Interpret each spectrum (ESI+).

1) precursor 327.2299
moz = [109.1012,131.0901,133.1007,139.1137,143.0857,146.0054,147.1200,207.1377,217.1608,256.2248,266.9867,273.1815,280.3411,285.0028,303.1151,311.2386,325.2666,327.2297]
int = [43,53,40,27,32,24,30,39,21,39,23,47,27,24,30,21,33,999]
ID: Best ion formula, uncertain: C20H32NaO2+. This scan alone may not settle the call. Elutes at 420 s.

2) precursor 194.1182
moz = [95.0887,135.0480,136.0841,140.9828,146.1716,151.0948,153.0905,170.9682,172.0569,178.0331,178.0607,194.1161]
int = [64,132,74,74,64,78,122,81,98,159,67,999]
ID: Best ion formula, uncertain: C11H16NO2+. This scan alone may not settle the call. Elutes at 424 s.

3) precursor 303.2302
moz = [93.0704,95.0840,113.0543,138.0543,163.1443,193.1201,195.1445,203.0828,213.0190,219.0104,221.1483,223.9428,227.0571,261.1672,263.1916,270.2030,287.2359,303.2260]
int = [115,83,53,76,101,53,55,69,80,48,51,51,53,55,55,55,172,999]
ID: Ion formula C18H32NaO2+; adduct and structure open. Another ion of the same compound would help confirm this. Elutes at 424 s.

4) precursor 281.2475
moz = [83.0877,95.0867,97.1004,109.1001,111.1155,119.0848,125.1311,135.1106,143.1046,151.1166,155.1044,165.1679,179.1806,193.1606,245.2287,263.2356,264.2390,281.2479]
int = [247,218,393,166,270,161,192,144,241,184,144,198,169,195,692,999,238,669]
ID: Ion formula C18H33O2+; adduct and structure open. Elutes at 425 s.

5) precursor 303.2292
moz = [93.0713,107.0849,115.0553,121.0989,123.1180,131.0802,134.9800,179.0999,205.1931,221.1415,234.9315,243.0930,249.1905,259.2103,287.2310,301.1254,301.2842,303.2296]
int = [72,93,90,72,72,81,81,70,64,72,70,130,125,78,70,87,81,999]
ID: Ion formula C18H32NaO2+; adduct and structure open. Another ion of the same compound would help confirm this. Elutes at 426 s.

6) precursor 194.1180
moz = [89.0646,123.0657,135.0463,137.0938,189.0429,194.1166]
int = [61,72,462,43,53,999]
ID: Best ion formula, uncertain: C11H16NO2+. This scan alone may not settle the call. Elutes at 426 s.

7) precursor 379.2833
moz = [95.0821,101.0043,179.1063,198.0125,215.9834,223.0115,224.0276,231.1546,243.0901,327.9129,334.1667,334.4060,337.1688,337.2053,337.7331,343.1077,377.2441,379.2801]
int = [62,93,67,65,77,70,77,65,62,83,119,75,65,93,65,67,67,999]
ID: Best ion formula, uncertain: C23H39O4+. This scan alone may not settle the call. Elutes at 427 s.

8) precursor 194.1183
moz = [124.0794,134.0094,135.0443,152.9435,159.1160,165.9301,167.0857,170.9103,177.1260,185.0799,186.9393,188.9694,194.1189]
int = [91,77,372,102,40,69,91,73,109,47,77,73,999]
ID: Precursor loses C3H9N to 135.0443. Elutes at 429 s.

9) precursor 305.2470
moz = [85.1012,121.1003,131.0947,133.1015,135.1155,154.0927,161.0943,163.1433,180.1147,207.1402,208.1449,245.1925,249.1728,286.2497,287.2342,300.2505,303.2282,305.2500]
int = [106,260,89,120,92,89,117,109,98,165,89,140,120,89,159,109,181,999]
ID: Fragments with one fitting formula: 133.1015 C10H13+, 121.1003 C9H13+, 85.1012 C6H13+. Elutes at 430 s.

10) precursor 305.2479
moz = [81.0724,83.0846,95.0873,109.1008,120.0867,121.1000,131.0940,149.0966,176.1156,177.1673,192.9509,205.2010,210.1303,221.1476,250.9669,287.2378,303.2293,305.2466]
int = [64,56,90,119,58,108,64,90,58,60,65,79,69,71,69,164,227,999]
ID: Ion formula C20H33O2+; adduct and structure open. Elutes at 431 s.

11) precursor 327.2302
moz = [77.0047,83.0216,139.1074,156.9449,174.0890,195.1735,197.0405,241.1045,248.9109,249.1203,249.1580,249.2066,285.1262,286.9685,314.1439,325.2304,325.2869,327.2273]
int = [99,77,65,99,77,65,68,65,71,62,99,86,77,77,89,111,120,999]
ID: Ion formula C20H32NaO2+; adduct and structure open. Another ion of the same compound would help confirm this. Elutes at 431 s.

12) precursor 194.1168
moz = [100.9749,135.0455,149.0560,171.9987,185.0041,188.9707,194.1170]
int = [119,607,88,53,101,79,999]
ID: Best ion formula, uncertain: C11H16NO2+. Elutes at 435 s.

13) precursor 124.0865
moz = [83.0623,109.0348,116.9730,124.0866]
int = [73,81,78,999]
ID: Best ion formula, uncertain: C6H10N3+. Elutes at 438 s.

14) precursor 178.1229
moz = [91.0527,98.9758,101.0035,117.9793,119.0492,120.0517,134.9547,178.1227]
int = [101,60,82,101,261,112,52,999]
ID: Ion formula C11H16NO+; adduct and structure open. Elutes at 438 s.

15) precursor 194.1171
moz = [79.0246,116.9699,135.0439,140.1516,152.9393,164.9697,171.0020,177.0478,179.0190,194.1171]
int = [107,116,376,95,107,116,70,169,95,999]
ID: Best ion formula, uncertain: C11H16NO2+. Elutes at 440 s.

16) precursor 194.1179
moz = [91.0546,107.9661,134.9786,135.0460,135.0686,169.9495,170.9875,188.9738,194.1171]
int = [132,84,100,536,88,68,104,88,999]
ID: Best ion formula, uncertain: C11H16NO2+. Elutes at 442 s.

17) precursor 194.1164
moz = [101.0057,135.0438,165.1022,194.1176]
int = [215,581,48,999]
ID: Best ion formula, uncertain: C11H16NO2+. Elutes at 444 s.
Peak formulas, by exact mass: 135.0438 C8H7O2+ loss of C3H9N | 194.1176 precursor

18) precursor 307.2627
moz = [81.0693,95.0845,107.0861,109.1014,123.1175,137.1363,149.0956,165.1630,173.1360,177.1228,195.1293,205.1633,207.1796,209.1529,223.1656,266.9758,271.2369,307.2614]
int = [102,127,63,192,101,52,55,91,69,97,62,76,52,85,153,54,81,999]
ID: Ion formula C20H35O2+; adduct and structure open. Elutes at 450 s.

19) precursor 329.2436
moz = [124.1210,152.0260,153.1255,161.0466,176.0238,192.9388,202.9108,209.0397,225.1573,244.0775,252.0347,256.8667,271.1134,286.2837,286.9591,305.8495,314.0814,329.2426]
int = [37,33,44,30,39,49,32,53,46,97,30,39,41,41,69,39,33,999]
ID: Ion formula C20H34NaO2+; adduct and structure open. Another ion of the same compound would help confirm this. Elutes at 450 s.

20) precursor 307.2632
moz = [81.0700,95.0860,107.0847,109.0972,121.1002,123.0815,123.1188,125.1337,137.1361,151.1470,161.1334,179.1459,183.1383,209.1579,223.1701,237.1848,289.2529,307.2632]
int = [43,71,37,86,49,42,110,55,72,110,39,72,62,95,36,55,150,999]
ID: Ion formula C20H35O2+; adduct and structure open. Elutes at 451 s.

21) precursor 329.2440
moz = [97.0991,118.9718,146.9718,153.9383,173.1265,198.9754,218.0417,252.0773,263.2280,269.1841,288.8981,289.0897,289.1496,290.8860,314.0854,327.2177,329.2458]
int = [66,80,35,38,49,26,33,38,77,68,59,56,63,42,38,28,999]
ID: Ion formula C20H34NaO2+; adduct and structure open. Another ion of the same compound would help confirm this. Elutes at 451 s.

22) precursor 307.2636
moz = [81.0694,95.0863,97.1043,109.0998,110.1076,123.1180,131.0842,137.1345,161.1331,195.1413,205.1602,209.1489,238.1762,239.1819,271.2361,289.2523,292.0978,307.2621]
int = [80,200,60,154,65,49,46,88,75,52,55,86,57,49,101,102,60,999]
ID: Ion formula C20H35O2+; adduct and structure open. Elutes at 452 s.

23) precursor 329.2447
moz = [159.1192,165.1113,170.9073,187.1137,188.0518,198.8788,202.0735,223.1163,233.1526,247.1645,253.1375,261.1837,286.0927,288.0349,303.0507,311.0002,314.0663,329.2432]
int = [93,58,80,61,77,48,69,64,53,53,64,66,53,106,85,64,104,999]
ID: Ion formula C20H34NaO2+; adduct and structure open. Another ion of the same compound would help confirm this. Elutes at 452 s.

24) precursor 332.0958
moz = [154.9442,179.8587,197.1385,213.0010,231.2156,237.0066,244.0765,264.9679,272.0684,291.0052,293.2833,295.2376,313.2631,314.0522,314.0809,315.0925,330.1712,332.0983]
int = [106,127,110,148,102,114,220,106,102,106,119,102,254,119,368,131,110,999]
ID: No confident match or formula. Elutes at 454 s.

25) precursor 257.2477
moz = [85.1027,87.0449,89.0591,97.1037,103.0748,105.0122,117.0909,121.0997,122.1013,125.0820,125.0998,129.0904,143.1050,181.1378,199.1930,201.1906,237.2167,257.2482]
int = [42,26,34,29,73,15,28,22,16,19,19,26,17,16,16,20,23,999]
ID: Ion formula C16H33O2+; adduct and structure open. Elutes at 461 s.

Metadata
Sample origin: Mus musculus
Instrument: Bruker impact HD (Q-TOF)
Study design: Untargeted metabolomics of maternal and fetal samples from mice at embryonic day 15.5 in a maternal immune stimulation (MIA) pregnancy model.
This injection: time: embryonic day 15.5
Dataset: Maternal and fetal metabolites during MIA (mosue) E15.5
Tags: pregnancy, microbiome, fetomaternal, E15.5
Accession: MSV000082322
